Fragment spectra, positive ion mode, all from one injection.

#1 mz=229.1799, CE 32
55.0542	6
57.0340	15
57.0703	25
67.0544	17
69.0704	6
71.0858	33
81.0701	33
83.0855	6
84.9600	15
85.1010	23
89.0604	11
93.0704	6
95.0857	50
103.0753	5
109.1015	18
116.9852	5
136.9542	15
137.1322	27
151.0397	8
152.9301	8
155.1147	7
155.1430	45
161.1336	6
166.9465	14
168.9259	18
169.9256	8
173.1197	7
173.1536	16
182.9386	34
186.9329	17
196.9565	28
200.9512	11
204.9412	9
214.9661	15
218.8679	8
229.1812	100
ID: Likely the lipid MG 10:0 (C13H26O4, [M+H-H2O]+). The spectrum may be mixed. RT 807 s.
Assigned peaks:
  229.1812 = C13H25O3+ (precursor)
  173.1536 = C10H21O2+ (C3H4O lost)
  161.1336 = C12H17+ (CH8O3 lost)
  155.1430 = C10H19O+ (C3H6O2 lost)
  137.1322 = C10H17+ (C3H8O3 lost)
  109.1015 = C8H13+ (C5H12O3 lost)
  103.0753 = C5H11O2+ (C8H14O lost)
  95.0857 = C7H11+ (C6H14O3 lost)
  93.0704 = C7H9+ (C6H16O3 lost)
  85.1010 = C6H13+ (C7H12O3 lost)
  83.0855 = C6H11+ (C7H14O3 lost)
  81.0701 = C6H9+ (C7H16O3 lost)
  71.0858 = C5H11+ (C8H14O3 lost)
  69.0704 = C5H9+ (C8H16O3 lost)
  67.0544 = C5H7+ (C8H18O3 lost)
  57.0703 = C4H9+ (C9H16O3 lost)
  57.0340 = C3H5O+ (C10H20O2 lost)
  55.0542 = C4H7+ (C9H18O3 lost)

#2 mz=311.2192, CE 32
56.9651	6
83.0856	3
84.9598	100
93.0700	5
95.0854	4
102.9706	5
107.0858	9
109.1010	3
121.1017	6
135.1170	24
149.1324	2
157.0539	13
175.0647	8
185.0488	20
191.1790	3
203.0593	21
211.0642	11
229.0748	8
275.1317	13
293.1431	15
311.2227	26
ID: By mass alone: 107.0858 C8H11+. The spectrum may be mixed. RT 813 s.

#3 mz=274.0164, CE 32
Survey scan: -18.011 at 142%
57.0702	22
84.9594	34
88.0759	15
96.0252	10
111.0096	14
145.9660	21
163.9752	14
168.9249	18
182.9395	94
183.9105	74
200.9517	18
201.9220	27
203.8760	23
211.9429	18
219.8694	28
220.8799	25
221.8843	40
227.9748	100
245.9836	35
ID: Reads as inorganic or metal-containing ion. RT 809 s.

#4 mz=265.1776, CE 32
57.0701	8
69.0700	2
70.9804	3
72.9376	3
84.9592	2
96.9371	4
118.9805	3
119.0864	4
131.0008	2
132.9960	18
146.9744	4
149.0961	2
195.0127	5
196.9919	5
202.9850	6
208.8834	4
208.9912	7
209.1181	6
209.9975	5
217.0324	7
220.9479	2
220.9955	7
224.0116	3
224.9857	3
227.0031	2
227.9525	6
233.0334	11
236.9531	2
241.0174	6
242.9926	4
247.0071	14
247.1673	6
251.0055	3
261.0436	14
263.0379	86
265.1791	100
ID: Ion formula probably C14H26NaO3+. This ion alone may not settle the call. The spectrum may be mixed. RT 809 s.

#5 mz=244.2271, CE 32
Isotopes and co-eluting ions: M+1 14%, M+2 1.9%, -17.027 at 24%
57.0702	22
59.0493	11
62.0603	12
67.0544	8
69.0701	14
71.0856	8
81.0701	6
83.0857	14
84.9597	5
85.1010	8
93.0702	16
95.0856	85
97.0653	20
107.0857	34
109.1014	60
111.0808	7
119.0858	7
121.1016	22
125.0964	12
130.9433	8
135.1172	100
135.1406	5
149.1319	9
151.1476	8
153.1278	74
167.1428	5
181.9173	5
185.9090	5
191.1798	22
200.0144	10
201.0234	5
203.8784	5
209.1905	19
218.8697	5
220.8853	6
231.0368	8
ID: Likely formula C14H26O2 ([M+NH4]+, ion C14H30NO2+). RT 813 s.
Structure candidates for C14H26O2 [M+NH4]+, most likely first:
  0.19 2,4,7,9-Tetramethyl-5-decyne-4,7-diol, CC(C)CC(C)(O)C#CC(C)(O)CC(C)C
  0.09 1,1-Diethoxy-3,7-dimethyl-2,6-octadiene, CCOC(C=C(C)CCC=C(C)C)OCC
  0.72 not listed
Assigned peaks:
  209.1905 = C14H25O+ (H2O + NH3 lost)
  191.1798 = C14H23+ (2 H2O + NH3 lost)
  167.1428 = C11H19O+ (C3H11NO lost)
  151.1476 = C11H19+ (C3H11NO2 lost)
  149.1319 = C11H17+ (C3H13NO2 lost)
  125.0964 = C8H13O+ (C6H17NO lost)
  121.1016 = C9H13+ (C5H17NO2 lost)
  119.0858 = C9H11+ (C5H19NO2 lost)
  111.0808 = C7H11O+ (C7H19NO lost)
  109.1014 = C8H13+ (C6H17NO2 lost)
  107.0857 = C8H11+ (C6H19NO2 lost)
  97.0653 = C6H9O+ (C8H21NO lost)
  95.0856 = C7H11+ (C7H19NO2 lost)
  93.0702 = C7H9+ (C7H21NO2 lost)
  85.1010 = C6H13+ (C8H17NO2 lost)
  83.0857 = C6H11+ (C8H19NO2 lost)
  81.0701 = C6H9+ (C8H21NO2 lost)
  71.0856 = C5H11+ (C9H19NO2 lost)
  69.0701 = C5H9+ (C9H21NO2 lost)
  67.0544 = C5H7+ (C9H23NO2 lost)
  59.0493 = C3H7O+ (C11H23NO lost)
  57.0702 = C4H9+ (C10H21NO2 lost)

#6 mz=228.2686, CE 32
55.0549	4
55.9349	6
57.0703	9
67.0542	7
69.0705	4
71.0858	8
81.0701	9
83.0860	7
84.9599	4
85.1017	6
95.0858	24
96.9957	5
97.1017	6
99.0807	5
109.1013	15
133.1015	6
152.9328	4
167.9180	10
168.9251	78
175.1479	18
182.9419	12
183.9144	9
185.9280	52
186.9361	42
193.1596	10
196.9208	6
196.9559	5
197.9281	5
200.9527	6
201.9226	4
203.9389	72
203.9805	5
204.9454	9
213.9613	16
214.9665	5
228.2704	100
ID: By mass alone: 85.1017 C6H13+, 71.0858 C5H11+, 57.0703 C4H9+. The spectrum may be mixed. RT 807 s.

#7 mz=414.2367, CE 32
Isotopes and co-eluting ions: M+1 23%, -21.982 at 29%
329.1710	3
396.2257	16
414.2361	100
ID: Likely formula C21H33N3O4 ([M+Na]+, ion C21H33N3NaO4+). This ion alone may not settle the call. RT 809 s.
Assigned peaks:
  414.2361 = C21H33N3NaO4+ (precursor)
  396.2257 = C21H31N3NaO3+ (H2O lost)
  329.1710 = C16H24N3NaO3+•

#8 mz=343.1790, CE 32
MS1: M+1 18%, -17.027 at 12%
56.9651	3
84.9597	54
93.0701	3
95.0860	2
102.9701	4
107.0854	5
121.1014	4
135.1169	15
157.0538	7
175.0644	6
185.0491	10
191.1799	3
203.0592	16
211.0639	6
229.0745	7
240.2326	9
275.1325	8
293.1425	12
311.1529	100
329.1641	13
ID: Precursor loses CH4O to 311.1529. By mass alone: 135.1169 C10H15+. RT 813 s.

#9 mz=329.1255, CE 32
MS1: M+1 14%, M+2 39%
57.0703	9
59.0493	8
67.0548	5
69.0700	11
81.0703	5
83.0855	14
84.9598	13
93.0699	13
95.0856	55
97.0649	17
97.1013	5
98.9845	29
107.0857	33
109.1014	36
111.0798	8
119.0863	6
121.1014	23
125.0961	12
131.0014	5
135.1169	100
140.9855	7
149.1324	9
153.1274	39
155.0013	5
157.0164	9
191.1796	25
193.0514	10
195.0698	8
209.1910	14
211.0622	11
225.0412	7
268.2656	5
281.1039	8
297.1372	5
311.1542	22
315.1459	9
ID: Ranked ion formulas (unconfirmed): C15H22ClN2O4+ 0.11. By mass alone: 153.1274 C10H17O+, 149.1324 C11H17+, 135.1169 C10H15+, 125.0961 C8H13O+, 121.1014 C9H13+, 109.1014 C8H13+, 107.0857 C8H11+, 97.0649 C6H9O+, 95.0856 C7H11+, 93.0699 C7H9+, 83.0855 C6H11+, 81.0703 C6H9+, 69.0700 C5H9+, 59.0493 C3H7O+, 57.0703 C4H9+. RT 813 s.

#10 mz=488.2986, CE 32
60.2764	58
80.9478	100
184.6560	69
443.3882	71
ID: The ion is C26H43NNaO6+. A better scan would help confirm this. Much of the strong signal is not assigned to this ion. RT 806 s.

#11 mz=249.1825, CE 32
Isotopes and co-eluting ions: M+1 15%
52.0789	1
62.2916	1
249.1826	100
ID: Ion formula probably C14H26NaO2+. This ion alone may not settle the call. RT 812 s.

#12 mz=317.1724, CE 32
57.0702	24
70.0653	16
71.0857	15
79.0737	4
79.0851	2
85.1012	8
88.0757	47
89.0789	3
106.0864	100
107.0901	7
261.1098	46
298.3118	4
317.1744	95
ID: Precursor loses C4H8 to 261.1098. By mass alone: 106.0864 C4H12NO2+, 88.0757 C4H10NO+, 85.1012 C6H13+, 71.0857 C5H11+, 70.0653 C4H8N+, 57.0702 C4H9+. Commonly read as 70.0653 (proline immonium), though other structures fit. The spectrum may be mixed. RT 808 s.

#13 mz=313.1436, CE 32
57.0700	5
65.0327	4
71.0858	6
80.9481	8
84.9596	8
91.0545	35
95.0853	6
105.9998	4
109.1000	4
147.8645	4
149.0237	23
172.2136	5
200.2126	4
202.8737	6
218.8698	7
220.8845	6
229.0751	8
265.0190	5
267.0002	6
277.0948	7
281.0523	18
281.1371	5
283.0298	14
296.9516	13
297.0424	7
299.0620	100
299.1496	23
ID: By mass alone: 95.0853 C7H11+, 91.0545 C7H7+, 71.0858 C5H11+, 57.0700 C4H9+. Commonly read as 91.0545 (benzyl or tropylium), though other structures fit. The spectrum may be mixed. RT 807 s.

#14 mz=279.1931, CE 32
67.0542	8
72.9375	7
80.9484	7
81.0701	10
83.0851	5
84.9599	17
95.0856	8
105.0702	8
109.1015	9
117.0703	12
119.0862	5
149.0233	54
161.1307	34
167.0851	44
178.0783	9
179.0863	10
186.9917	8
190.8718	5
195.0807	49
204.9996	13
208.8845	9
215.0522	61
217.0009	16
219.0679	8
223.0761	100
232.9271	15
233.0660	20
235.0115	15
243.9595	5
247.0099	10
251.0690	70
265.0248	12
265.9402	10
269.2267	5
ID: By mass alone: 109.1015 C8H13+, 95.0856 C7H11+, 81.0701 C6H9+, 67.0542 C5H7+. The spectrum may be mixed. RT 809 s.

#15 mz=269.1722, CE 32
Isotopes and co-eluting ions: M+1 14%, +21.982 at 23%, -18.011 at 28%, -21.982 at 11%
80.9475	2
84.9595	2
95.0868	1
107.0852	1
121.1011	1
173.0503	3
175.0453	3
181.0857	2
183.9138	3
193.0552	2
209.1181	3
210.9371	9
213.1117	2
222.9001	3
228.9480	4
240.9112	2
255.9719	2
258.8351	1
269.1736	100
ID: Unknown. RT 806 s.

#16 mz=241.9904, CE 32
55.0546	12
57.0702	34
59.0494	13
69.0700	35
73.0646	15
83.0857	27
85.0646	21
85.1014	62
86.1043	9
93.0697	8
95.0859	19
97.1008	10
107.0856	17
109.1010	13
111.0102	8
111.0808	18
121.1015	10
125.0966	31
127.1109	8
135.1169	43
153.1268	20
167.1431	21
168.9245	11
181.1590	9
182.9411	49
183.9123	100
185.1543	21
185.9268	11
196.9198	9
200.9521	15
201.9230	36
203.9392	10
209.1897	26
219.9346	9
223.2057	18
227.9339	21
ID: Reads as inorganic or metal-containing ion. A better scan would help confirm this. The spectrum may be mixed. RT 812 s.

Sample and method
Organism: Homo sapiens
Mass spectrometer: Thermo Q Exactive HF-X Orbitrap
Preparation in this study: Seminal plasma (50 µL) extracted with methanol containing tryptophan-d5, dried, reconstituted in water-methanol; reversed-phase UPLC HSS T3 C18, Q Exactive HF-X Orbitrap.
Run type: standard
Material: NIST SRM 1950 blood plasma
Sample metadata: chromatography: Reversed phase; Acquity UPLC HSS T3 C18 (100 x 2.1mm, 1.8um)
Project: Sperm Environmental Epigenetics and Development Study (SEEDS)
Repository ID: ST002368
